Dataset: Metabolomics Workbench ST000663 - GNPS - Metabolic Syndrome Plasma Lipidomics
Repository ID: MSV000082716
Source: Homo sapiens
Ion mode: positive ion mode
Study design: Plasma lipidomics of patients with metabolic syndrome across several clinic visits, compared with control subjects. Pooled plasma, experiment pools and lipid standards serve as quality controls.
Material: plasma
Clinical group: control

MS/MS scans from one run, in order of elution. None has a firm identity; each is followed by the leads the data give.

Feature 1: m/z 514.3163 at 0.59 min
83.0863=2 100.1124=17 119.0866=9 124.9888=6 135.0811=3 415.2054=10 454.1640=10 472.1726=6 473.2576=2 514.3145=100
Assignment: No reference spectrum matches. No confident formula. Small ions: 135.0811 C9H11O+, 119.0866 C9H11+, 100.1124 C6H14N+, 83.0863 C6H11+.

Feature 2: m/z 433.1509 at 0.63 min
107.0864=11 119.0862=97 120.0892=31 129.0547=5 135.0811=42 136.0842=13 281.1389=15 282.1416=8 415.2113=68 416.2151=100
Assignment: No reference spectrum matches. No confident formula. Small ions: 135.0811 C9H11O+, 119.0862 C9H11+, 107.0864 C8H11+.

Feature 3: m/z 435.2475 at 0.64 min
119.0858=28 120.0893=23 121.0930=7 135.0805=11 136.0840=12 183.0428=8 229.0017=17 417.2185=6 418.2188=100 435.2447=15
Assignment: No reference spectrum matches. Candidate ion formulas, none certain: C18H35N4O8+ (score 0.13, explains 79%). Small ions: 119.0858 C9H11+.

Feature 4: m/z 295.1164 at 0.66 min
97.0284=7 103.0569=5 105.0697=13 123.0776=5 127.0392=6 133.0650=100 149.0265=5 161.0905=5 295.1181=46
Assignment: Composition C15H19O6+; not identified further. A better scan would help confirm this. (p = 0.96).
Peak assignments: 295.1181 C15H19O6+ (precursor); 133.0650 C9H9O+; 127.0392 C6H7O3+; 105.0697 C8H9+; 97.0284 C5H5O2+

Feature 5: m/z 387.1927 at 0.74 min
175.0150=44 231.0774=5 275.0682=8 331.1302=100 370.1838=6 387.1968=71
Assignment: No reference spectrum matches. Candidate ion formulas, none certain: C21H27N2O5+ (score 0.12, explains 71%). Mass differences fit C4H8 to 331.1302.

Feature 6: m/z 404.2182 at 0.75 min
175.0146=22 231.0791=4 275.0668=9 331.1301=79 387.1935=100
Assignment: Likely metal adduct ion. (p = 0.57)

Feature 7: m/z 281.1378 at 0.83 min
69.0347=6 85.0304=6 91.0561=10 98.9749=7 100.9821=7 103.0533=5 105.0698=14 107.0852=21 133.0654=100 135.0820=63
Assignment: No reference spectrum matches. No confident formula. Small ions: 107.0852 C8H11+, 105.0698 C8H9+.

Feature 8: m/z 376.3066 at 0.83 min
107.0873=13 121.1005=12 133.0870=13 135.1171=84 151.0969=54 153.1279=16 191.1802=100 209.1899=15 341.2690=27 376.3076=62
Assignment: Ion C20H42NO5+, likely [M+NH4]+ of C20H38O5; structure open. (p = 0.87).
Peak assignments: 376.3076 C20H42NO5+ (precursor); 341.2690 C20H37O4+; 191.1802 C14H23+; 153.1279 C10H17O+; 151.0969 C6H15O4+; 135.1171 C10H15+; 121.1005 C9H13+

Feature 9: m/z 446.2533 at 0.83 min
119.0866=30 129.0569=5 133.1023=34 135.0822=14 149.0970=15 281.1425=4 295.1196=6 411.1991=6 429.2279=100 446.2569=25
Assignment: Ion C25H36NO6+, likely [M+NH4]+ of C25H32O6; structure open. A better scan would help confirm this. (p = 0.73).
Ranked candidates for C25H32O6 [M+NH4]+: Cc1ccc(C2OC(C(O)CO)C3OC(c4ccc(C)c(C)c4)OC(C)C3O2)cc1C 11%; Cc1ccc(C2OC3COC(c4ccc(C(C)C)cc4)OC3C(C(O)CO)O2)cc1C 7%; Cc1ccc(C2OCC3OC(c4ccc(C(C)C)cc4)OC(C(O)CO)C3O2)cc1C 4%; other 78%
Peak assignments: 446.2569 C25H36NO6+ (precursor); 429.2279 C25H33O6+; 295.1196 C15H19O6+; 149.0970 C10H13O+; 133.1023 C10H13+; 119.0866 C9H11+

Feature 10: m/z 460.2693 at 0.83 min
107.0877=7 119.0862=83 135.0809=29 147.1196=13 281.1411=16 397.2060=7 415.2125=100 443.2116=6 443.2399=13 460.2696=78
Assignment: Ion formula probably C26H38NO6+. (p = 0.59).
Peak assignments: 460.2696 C26H38NO6+ (precursor); 415.2125 C24H31O6+; 281.1411 C18H19NO2+•; 135.0809 C9H11O+; 119.0862 C9H11+

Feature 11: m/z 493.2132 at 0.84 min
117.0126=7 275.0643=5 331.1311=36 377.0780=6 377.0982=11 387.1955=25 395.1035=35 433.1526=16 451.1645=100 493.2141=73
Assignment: Ion formula probably C22H39O8P2+. Another ion of the same compound would help confirm this. (p = 0.69).
Peak assignments: 493.2141 C22H39O8P2+ (precursor); 451.1645 C19H33O8P2+; 433.1526 C19H31O7P2+; 395.1035 C15H25O8P2+

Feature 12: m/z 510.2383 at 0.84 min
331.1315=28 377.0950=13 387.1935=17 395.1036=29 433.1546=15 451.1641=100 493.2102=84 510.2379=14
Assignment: Ion C22H42NO8P2+, likely [M+NH4]+ of C22H38O8P2; structure open. (p = 0.83).
Peak assignments: 510.2379 C22H42NO8P2+ (precursor); 493.2102 C22H39O8P2+; 451.1641 C19H33O8P2+; 433.1546 C19H31O7P2+; 395.1036 C15H25O8P2+

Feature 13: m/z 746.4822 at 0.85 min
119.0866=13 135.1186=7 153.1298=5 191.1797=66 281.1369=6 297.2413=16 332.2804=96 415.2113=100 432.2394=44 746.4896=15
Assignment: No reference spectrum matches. Candidate ion formulas, none certain: C42H68NO10+ (score 0.19, explains 91%). Small ions: 119.0866 C9H11+.

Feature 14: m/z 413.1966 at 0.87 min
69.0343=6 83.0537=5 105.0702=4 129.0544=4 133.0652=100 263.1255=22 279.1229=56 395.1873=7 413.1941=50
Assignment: Ion C24H29O6+, likely [M+H]+ of C24H28O6; structure open. (p = 0.89).
Peak assignments: 413.1941 C24H29O6+ (precursor); 395.1873 C24H27O5+; 279.1229 C15H19O5+; 133.0652 C9H9O+; 129.0544 C6H9O3+; 105.0702 C8H9+; 69.0343 C4H5O+

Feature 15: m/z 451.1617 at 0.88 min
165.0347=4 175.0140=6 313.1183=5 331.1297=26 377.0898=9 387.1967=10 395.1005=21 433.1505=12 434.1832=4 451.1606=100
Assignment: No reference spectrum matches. Candidate ion formulas, none certain: C23H23N4O6+ (score 0.51, explains 79%). The first would be C23H22N4O6 as [M+H]+. Under C23H23N4O6+: fragments: 433.1505 C23H21N4O5+, 395.1005 C19H15N4O6+, 377.0898 C19H13N4O5+, 331.1297 C17H19N2O5+, 313.1183 C17H17N2O4+. Mass differences fit H2O to 433.1505, C4H8 to 395.1005.

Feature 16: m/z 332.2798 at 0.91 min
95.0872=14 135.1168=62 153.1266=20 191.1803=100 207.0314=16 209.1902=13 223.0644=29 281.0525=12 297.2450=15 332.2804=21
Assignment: Composition C18H38NO4+; not identified further. A better scan would help confirm this. Some main peaks are unassigned, so the spectrum may be mixed.

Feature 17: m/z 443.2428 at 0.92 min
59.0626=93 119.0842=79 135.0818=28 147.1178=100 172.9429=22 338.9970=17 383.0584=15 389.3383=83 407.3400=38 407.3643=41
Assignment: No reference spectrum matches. No confident formula. Small ions: 147.1178 C11H15+.

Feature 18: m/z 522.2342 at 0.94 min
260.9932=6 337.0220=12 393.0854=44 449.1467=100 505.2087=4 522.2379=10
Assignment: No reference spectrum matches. Candidate ion formulas, none certain: C23H40NO10S+ (score 0.13, explains 95%).

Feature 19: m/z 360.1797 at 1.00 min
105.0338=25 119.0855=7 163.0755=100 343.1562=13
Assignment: [M+NH4]+ of C20H22O5; a weak lead is Di(propylene glycol) dibenzoate, CC(COCC(C)OC(=O)c1ccccc1)OC(=O)c1ccccc1 or something close to it. (p = 0.58).
Ranked candidates for C20H22O5 [M+NH4]+: Di(propylene glycol) dibenzoate, CC(COCC(C)OC(=O)c1ccccc1)OC(=O)c1ccccc1 40%; 3-(3-benzoyloxypropoxy)propyl benzoate, O=C(OCCCOCCCOC(=O)c1ccccc1)c1ccccc1 8%; 2-(2-benzoyloxypropoxy)propyl benzoate, CC(COC(=O)c1ccccc1)OCC(C)OC(=O)c1ccccc1 4%; 2-(1-benzoyloxypropan-2-yloxy)propyl benzoate, CC(COC(=O)c1ccccc1)OC(C)COC(=O)c1ccccc1 3%; other 45%
Peak assignments: 343.1562 C20H23O5+; 163.0755 C10H11O2+; 119.0855 C9H11+; 105.0338 C7H5O+

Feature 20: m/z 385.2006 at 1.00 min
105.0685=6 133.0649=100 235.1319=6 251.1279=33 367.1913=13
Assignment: Ion C23H29O5+, likely [M+H]+ of C23H28O5; structure open. (p = 0.86).
Peak assignments: 367.1913 C23H27O4+; 251.1279 C14H19O4+; 235.1319 C14H19O3+; 133.0649 C9H9O+

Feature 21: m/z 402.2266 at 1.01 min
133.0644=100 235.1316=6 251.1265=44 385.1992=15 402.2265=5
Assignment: Ion formula probably C23H32NO5+. (p = 0.67).
Peak assignments: 402.2265 C23H32NO5+ (precursor); 385.1992 C23H29O5+; 133.0644 C9H9O+

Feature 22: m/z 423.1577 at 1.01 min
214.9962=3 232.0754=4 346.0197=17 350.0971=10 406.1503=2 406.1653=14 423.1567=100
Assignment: Ion formula probably C23H28KO5+. Another ion of the same compound would help confirm this.

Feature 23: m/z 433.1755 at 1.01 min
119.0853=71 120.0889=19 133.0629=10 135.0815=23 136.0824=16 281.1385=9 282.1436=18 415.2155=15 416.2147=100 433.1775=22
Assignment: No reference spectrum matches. No confident formula. Small ions: 135.0815 C9H11O+, 119.0853 C9H11+.

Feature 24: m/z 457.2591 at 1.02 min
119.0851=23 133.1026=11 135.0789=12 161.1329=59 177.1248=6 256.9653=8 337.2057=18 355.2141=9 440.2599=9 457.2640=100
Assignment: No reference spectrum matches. No confident formula. Small ions: 161.1329 C12H17+, 119.0851 C9H11+.

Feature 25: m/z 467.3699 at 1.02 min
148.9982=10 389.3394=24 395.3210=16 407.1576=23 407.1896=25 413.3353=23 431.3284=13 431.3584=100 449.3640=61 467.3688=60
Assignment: Ion formula probably C28H51O5+. A better scan would help confirm this.

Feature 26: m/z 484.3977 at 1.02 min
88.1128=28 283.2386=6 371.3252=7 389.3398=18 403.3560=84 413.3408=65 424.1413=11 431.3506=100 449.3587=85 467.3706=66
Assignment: Ion formula probably C28H54NO5+. (p = 0.69).
Peak assignments: 431.3506 C28H47O3+; 413.3408 C28H45O2+; 403.3560 C27H47O2+; 389.3398 C26H45O2+

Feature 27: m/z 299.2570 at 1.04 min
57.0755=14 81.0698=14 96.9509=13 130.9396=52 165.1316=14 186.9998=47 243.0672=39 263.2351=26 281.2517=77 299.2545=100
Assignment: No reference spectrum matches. No confident formula. Mass differences fit 2 H2O to 263.2351. Small ions: 81.0698 C6H9+.

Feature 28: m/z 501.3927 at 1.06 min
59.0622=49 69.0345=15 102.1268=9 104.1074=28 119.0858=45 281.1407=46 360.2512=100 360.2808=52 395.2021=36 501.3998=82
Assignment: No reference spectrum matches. No confident formula. Small ions: 119.0858 C9H11+, 104.1074 C5H14NO+, 69.0345 C4H5O+. Often a marker: 104.1074 (choline); isomers are possible.

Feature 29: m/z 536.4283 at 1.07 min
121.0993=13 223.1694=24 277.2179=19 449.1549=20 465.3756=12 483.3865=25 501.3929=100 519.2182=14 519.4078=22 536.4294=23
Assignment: Ion formula probably C32H58NO5+. A better scan would help confirm this. (p = 0.86).
Peak assignments: 536.4294 C32H58NO5+ (precursor); 519.4078 C32H55O5+; 501.3929 C32H53O4+; 483.3865 C32H51O3+; 465.3756 C32H49O2+; 277.2179 C18H29O2+; 223.1694 C14H23O2+

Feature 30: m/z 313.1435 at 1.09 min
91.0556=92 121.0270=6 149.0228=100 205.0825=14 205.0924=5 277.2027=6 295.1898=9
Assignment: Composition C19H21O4+; not identified further. A better scan would help confirm this.

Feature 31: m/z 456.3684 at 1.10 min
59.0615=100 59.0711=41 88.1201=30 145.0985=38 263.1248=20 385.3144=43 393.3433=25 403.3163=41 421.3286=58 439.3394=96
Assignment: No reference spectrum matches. No confident formula. Small ions: 59.0615 C2H7N2+.

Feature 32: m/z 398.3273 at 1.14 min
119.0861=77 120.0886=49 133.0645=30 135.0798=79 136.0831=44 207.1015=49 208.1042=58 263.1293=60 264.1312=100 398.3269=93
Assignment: Ion formula probably C23H44NO4+.

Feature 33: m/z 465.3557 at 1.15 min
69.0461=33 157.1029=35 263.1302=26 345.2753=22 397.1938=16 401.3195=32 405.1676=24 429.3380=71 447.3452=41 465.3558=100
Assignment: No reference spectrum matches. No confident formula. Mass differences fit H2O to 447.3452.

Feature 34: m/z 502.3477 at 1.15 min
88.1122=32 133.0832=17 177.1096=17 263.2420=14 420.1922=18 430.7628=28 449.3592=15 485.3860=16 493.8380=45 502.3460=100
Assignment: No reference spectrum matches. No confident formula. Small ions: 88.1122 C5H14N+.
